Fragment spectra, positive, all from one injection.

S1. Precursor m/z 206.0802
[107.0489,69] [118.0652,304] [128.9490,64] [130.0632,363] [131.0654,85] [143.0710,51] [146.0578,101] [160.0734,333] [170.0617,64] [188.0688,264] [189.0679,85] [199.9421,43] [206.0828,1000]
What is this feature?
Mass differences fit H2O to 188.0688, CH2O2 to 160.0734, C2H4O2 to 146.0578. Low-mass fragments fit 118.0652 C8H8N+. No formula scored well. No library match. Eluted at 165 s.

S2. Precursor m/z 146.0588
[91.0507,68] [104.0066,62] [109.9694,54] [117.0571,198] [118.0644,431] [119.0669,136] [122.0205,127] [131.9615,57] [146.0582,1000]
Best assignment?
Mass differences fit CO to 118.0644. Low-mass fragments fit 118.0644 C8H8N+. No formula scored well. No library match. Eluted at 174 s.

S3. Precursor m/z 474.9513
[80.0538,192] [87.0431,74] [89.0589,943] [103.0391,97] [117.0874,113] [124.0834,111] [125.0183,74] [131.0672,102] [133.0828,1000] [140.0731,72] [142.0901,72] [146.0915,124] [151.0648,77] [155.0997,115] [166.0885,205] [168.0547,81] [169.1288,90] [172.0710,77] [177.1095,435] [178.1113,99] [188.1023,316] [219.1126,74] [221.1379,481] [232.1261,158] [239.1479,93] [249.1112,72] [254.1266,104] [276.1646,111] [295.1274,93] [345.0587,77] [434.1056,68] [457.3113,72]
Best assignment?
Low-mass fragments fit 172.0710 C6H10N3O3+, 168.0547 C10H6N3+, 146.0915 C5H12N3O2+, 103.0391 C4H7O3+, 89.0589 C4H9O2+, 87.0431 C4H7O2+. Often a marker: 89.0589 (polyethylene glycol unit); isomers are possible. No formula scored well. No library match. Eluted at 223 s.

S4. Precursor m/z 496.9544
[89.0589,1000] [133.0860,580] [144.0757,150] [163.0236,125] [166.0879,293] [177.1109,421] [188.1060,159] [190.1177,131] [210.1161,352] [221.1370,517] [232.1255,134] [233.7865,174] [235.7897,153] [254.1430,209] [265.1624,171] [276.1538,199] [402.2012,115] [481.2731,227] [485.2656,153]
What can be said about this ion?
Low-mass fragments fit 144.0757 C5H10N3O2+, 133.0860 C6H13O3+, 89.0589 C4H9O2+. Often a marker: 133.0860 (polyethylene glycol unit), 89.0589 (polyethylene glycol unit); isomers are possible. No formula scored well. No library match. Eluted at 224 s.

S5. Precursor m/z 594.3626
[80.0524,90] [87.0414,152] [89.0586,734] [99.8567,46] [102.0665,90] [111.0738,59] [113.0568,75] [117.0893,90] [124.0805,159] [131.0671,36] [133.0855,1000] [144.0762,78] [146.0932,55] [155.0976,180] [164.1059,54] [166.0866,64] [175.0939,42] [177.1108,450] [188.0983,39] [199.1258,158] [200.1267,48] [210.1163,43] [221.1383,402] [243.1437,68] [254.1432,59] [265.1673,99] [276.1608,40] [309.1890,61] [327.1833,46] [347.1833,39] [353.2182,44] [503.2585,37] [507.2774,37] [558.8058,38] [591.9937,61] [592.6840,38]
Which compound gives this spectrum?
Low-mass fragments fit 144.0762 C5H10N3O2+, 89.0586 C4H9O2+. Often a marker: 89.0586 (polyethylene glycol unit); isomers are possible. No formula scored well. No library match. Eluted at 235 s.

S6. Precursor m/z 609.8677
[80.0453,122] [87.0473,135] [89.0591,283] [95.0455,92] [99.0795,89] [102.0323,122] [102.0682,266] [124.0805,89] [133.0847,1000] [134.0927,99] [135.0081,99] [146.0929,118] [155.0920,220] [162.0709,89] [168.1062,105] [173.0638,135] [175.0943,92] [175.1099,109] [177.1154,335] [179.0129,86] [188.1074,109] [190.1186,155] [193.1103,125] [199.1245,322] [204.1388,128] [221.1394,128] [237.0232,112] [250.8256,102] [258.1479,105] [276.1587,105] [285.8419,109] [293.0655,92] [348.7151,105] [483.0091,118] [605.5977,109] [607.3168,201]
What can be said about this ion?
Low-mass fragments fit 155.0920 C6H11N4O+, 89.0591 C4H9O2+. Often a marker: 89.0591 (polyethylene glycol unit); isomers are possible. No formula scored well. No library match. Eluted at 248 s.

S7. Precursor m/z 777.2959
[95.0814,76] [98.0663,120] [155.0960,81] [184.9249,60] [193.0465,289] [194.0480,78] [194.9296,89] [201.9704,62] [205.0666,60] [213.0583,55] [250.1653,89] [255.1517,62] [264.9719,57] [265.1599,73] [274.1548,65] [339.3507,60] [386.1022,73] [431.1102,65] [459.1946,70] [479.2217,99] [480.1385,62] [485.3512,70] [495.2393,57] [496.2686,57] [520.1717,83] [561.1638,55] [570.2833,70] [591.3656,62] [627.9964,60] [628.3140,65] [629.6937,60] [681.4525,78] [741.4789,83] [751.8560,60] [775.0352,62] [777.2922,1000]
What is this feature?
Best ion formula, uncertain: C39H45N4O13+. A better scan would help confirm this. Eluted at 266 s.

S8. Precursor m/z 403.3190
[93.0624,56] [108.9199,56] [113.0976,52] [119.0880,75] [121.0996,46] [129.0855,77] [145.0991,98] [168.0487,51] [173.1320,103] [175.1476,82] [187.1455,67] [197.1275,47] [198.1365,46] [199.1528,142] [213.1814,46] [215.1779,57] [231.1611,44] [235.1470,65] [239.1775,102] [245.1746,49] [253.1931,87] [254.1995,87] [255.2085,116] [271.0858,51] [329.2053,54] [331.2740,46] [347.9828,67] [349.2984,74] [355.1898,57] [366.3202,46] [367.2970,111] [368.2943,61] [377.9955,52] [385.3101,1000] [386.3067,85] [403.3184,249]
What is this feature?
Best ion formula, uncertain: C26H43O3+. Likely class: Steroids and steroid derivatives. Eluted at 272 s.
Fragment ions: 173.1320 C13H17+; 175.1476 C13H19+; 215.1779 C16H23+; 367.2970 C26H39O+; 385.3101 C26H41O2+; 403.3184 C26H43O3+ (precursor)

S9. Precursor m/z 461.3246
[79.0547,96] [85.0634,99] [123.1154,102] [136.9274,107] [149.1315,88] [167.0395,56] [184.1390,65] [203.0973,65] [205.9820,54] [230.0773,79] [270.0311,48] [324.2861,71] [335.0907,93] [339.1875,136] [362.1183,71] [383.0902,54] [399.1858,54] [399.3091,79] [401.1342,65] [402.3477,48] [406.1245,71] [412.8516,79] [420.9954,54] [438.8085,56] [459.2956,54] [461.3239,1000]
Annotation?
Best ion formula, uncertain: C26H46NaO5+. This ion alone may not settle the call. Eluted at 272 s.

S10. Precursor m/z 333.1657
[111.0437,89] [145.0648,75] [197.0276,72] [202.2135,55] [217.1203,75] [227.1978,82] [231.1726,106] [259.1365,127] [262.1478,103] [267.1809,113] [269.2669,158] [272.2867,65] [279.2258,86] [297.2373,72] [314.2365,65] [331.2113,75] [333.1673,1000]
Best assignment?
Best ion formula, uncertain: C17H26NaO5+. This ion alone may not settle the call. Eluted at 274 s.

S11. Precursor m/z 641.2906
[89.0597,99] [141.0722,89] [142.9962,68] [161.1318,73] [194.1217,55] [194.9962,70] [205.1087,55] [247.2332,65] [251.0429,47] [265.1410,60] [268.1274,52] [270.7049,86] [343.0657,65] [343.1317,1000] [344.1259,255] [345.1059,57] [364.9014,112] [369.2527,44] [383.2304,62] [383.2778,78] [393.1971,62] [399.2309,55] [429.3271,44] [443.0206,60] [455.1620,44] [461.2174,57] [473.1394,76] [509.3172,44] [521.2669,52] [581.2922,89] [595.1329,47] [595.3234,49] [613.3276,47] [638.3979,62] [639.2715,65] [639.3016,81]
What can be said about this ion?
Low-mass fragments fit 161.1318 C12H17+, 142.9962 C5H3O5+, 89.0597 C4H9O2+. No formula scored well. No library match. Eluted at 295 s.

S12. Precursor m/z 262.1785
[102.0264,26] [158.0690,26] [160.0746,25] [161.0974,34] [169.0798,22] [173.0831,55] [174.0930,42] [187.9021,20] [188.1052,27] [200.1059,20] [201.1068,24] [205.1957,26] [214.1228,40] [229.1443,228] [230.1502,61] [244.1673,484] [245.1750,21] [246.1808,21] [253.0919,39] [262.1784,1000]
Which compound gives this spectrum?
Best ion formula, uncertain: C16H24NO2+. A better scan would help confirm this. Eluted at 333 s.

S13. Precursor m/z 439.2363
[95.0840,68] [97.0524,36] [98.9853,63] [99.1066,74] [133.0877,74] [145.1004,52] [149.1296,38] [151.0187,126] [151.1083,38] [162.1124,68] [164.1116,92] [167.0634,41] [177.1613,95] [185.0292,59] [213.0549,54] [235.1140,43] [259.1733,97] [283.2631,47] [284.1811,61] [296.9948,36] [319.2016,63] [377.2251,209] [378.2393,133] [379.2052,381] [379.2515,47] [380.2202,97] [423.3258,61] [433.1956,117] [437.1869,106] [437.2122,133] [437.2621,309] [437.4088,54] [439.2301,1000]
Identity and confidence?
Mass differences fit C6H12O6 to 259.1733. Low-mass fragments fit 162.1124 C7H16NO3+, 145.1004 C11H13+. No formula scored well. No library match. Eluted at 338 s.

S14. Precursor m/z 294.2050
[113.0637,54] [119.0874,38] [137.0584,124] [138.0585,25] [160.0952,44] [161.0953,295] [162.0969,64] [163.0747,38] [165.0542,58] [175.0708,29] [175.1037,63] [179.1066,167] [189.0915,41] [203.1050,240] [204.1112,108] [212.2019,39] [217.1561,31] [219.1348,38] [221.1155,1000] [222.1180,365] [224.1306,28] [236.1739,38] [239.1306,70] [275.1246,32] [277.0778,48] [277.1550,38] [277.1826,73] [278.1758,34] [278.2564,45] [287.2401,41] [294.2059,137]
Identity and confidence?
Best ion formula, uncertain: C17H28NO3+. A better scan would help confirm this. Eluted at 354 s.
Fragment ions: 161.0953 C11H13O+; 165.0542 C9H9O3+; 179.1066 C11H15O2+; 221.1155 C13H17O3+; 294.2059 C17H28NO3+ (precursor)

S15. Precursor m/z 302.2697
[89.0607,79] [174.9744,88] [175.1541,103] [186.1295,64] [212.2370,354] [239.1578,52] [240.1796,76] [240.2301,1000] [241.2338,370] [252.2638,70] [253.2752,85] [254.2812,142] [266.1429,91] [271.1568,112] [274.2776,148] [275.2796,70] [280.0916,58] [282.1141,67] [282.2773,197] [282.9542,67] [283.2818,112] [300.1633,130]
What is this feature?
Ion formula C17H36NO3+; adduct and structure open. A better scan would help confirm this. Eluted at 356 s.

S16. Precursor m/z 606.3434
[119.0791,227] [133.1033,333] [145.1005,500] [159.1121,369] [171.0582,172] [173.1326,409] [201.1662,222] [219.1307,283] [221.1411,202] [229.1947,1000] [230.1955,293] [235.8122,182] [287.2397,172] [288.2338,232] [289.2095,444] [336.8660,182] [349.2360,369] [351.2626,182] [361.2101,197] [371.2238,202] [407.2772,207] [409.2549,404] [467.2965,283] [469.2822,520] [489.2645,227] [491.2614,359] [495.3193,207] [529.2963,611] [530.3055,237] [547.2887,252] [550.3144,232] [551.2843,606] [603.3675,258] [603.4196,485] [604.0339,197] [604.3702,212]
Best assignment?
Low-mass fragments fit 173.1326 C13H17+, 145.1005 C11H13+. No formula scored well. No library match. Eluted at 358 s.

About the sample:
Organism or sample type: Homo sapiens
Mass spectrometer: maXis impact HD
Extract: 90% ethanol-water
Method: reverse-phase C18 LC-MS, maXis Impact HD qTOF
Material: stool (fecal swab)
Dataset: American Gut Phase 1 - Metabolomics
